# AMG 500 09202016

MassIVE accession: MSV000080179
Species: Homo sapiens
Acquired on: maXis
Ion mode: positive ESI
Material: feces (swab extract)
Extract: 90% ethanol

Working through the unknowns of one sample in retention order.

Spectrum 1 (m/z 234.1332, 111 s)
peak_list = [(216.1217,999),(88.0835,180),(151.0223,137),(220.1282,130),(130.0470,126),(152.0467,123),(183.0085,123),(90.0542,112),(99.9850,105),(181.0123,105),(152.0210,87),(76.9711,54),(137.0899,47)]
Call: Ion formula probably C10H20NO5+. Confidence 0.79.
Fragment ions: 90.0542: C3H8NO2+; 152.0467: C8H8O3+•; 216.1217: C10H18NO4+

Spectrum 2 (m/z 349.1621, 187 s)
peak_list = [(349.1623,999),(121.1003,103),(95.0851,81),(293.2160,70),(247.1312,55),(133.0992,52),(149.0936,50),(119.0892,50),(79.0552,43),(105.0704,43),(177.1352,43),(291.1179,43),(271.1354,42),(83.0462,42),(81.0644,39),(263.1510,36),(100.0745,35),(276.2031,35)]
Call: The ion is C17H26NaO6+.

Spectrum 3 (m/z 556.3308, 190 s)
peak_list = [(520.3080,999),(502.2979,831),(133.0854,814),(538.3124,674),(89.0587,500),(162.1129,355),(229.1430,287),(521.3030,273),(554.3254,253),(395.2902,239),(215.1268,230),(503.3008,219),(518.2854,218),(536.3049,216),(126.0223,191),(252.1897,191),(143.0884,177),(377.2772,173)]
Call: Ion formula probably C29H50NO7S+.

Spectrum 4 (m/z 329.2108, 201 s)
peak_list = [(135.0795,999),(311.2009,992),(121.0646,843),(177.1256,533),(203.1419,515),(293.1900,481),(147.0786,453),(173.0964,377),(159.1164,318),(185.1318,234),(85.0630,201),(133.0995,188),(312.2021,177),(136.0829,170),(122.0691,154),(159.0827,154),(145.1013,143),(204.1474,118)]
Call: By mass alone: 159.1164 C12H15+, 135.0795 C9H11O+, 121.0646 C8H9O+. No formula scored well. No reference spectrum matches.

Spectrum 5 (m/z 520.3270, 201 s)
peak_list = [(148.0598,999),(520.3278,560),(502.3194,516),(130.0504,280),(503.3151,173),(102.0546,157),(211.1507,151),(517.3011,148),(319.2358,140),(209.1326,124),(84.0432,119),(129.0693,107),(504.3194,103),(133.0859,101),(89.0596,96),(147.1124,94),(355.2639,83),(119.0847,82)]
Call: By mass alone: 148.0598 C5H10NO4+, 147.1124 C6H15N2O2+, 129.0693 C10H9+, 119.0847 C9H11+, 102.0546 C4H8NO2+, 89.0596 C4H9O2+. No formula scored well. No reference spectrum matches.

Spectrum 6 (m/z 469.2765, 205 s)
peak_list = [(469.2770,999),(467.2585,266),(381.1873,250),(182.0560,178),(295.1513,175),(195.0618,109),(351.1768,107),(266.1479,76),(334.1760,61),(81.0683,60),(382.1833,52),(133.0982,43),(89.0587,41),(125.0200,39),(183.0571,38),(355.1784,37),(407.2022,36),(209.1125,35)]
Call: By mass alone: 89.0587 C4H9O2+. Possible markers: 89.0587 (polyethylene glycol unit). No formula scored well. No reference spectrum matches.

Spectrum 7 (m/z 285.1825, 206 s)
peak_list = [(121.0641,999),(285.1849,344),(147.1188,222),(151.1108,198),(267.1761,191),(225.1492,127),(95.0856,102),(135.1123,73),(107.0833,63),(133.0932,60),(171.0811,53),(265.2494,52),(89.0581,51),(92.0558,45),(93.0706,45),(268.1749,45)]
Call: By mass alone: 151.1108 C10H15O+, 135.1123 C5H15N2O2+, 121.0641 C8H9O+. No formula scored well. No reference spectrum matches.

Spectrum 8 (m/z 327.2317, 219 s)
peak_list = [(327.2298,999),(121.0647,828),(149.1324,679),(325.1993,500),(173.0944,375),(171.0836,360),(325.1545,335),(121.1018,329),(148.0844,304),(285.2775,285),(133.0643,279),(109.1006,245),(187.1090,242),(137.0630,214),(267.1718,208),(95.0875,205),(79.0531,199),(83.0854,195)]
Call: The ion is C22H31O2+.

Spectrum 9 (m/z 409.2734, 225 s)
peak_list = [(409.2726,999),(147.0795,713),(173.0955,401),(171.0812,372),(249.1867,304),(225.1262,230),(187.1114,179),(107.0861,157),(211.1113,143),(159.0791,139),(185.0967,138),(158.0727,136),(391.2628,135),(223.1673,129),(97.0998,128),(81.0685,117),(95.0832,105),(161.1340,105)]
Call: By mass alone: 159.0791 C11H11O+. No formula scored well. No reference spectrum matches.

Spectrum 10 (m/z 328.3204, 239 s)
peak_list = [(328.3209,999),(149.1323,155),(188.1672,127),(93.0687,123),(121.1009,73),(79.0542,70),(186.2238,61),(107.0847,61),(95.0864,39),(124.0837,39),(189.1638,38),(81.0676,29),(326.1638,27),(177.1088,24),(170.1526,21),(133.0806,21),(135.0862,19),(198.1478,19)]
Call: Ion formula probably C20H42NO2+.

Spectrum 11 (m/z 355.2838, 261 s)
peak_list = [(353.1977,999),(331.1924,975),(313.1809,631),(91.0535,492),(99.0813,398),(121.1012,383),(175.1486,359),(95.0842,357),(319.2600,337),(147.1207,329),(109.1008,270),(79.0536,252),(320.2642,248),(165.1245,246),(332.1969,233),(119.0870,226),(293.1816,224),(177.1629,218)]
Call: The ion is C21H39O4+. Some main peaks are unassigned, so the spectrum may be mixed.

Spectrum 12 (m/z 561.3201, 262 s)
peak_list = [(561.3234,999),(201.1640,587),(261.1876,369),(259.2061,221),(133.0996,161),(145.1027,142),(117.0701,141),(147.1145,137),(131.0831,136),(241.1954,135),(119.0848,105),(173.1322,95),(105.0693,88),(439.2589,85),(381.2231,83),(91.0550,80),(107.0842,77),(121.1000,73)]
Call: By mass alone: 121.1000 C9H13+, 119.0848 C9H11+, 105.0693 C8H9+. No formula scored well. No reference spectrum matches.

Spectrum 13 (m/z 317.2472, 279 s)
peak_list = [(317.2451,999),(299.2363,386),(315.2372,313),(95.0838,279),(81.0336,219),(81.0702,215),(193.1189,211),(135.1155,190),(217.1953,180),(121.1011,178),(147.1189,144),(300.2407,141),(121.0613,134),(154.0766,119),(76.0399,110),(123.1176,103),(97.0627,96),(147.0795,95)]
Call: The ion is C21H33O2+.

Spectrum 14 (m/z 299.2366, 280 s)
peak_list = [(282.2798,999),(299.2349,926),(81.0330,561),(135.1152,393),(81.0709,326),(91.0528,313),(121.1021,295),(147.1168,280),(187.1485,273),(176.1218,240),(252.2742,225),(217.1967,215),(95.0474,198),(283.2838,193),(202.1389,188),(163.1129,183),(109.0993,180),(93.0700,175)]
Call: The ion is C21H31O+. This ion alone may not settle the call.

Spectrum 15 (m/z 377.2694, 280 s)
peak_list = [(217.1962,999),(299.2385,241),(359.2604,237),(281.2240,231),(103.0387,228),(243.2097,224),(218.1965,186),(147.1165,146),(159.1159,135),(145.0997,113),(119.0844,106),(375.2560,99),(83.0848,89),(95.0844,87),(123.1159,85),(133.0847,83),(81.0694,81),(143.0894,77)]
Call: By mass alone: 159.1159 C12H15+, 147.1165 C11H15+, 133.0847 C6H13O3+, 123.1159 C9H15+, 119.0844 C9H11+, 103.0387 C4H7O3+, 83.0848 C6H11+, 81.0694 C6H9+. No formula scored well. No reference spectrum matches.

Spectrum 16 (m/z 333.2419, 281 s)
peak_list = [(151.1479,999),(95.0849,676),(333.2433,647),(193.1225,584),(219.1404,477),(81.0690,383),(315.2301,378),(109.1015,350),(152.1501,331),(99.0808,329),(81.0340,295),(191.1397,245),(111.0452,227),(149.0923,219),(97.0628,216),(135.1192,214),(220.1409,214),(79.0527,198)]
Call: Losses from the precursor: H2O to 315.2301. By mass alone: 95.0849 C7H11+, 81.0690 C6H9+. No formula scored well. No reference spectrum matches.

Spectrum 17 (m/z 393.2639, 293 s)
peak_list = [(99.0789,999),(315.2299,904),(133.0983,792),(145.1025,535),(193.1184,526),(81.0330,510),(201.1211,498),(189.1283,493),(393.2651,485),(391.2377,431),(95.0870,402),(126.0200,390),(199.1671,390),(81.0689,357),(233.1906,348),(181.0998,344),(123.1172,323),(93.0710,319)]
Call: Ion formula probably C23H37O5+.

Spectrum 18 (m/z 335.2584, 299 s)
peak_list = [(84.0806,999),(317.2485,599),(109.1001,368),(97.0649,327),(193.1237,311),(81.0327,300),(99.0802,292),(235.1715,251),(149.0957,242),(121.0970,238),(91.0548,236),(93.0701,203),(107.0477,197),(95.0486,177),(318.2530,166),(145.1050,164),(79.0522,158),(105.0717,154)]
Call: By mass alone: 149.0957 C10H13O+, 121.0970 C4H13N2O2+, 109.1001 C8H13+, 99.0802 C6H11O+, 95.0486 C6H7O+, 84.0806 C5H10N+, 81.0327 C5H5O+. Possible markers: 84.0806 (lysine or pipecolate immonium). No formula scored well. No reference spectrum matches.

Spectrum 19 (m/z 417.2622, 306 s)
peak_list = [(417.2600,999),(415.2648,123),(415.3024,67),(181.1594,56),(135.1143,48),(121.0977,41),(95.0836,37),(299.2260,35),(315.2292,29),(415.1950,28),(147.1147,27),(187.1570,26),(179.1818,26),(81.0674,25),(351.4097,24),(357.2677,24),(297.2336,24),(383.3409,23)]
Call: No formula scored well. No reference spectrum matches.

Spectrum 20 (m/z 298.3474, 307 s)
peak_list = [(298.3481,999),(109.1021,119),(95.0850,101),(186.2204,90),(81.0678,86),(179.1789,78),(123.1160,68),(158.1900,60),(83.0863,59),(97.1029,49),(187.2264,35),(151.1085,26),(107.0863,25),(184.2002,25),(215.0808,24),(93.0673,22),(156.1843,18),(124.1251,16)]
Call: By mass alone: 158.1900 C10H24N+, 95.0850 C7H11+. No formula scored well. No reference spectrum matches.

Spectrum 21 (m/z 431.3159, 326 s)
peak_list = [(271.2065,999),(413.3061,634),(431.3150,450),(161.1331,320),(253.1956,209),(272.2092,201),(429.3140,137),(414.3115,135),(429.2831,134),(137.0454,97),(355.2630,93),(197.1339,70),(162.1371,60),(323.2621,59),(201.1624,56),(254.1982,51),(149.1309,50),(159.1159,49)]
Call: Ion formula probably C27H43O4+. This ion alone may not settle the call.

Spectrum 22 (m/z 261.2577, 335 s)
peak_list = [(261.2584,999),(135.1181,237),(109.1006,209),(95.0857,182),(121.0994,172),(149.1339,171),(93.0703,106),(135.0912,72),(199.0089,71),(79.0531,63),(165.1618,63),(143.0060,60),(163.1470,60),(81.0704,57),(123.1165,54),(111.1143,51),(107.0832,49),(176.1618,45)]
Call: By mass alone: 163.1470 C12H19+, 123.1165 C9H15+, 109.1006 C8H13+. No formula scored well. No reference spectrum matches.

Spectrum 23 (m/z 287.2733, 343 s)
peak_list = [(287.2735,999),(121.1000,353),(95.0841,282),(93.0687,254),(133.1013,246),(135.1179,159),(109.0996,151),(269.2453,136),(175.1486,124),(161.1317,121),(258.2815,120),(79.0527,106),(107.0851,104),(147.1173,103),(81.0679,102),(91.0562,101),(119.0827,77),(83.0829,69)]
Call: By mass alone: 161.1317 C12H17+, 121.1000 C9H13+, 107.0851 C8H11+. No formula scored well. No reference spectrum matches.

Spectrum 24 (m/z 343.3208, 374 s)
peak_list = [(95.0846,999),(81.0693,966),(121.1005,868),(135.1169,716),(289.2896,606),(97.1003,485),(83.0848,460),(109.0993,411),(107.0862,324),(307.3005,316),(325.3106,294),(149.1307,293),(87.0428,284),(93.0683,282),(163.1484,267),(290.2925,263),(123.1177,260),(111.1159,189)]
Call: Ion formula probably C21H43O3+. This ion alone may not settle the call. Confidence 0.79.
Fragment ions: 81.0693: C6H9+; 83.0848: C6H11+; 87.0428: C4H7O2+; 95.0846: C7H11+; 97.1003: C7H13+; 111.1159: C8H15+; 121.1005: C9H13+; 135.1169: C10H15+; 149.1307: C11H17+

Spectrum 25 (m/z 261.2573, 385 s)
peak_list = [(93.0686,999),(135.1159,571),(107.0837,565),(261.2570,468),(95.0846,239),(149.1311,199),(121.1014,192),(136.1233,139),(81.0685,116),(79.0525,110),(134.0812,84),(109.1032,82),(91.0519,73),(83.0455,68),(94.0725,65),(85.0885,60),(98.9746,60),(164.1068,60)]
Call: Ion formula probably C19H33+. This spectrum alone may not be enough to confirm it. Confidence 0.74.
Fragment ions: 81.0685: C6H9+; 93.0686: C7H9+; 95.0846: C7H11+; 121.1014: C9H13+; 135.1159: C10H15+; 149.1311: C11H17+; 261.2570: C19H33+ precursor
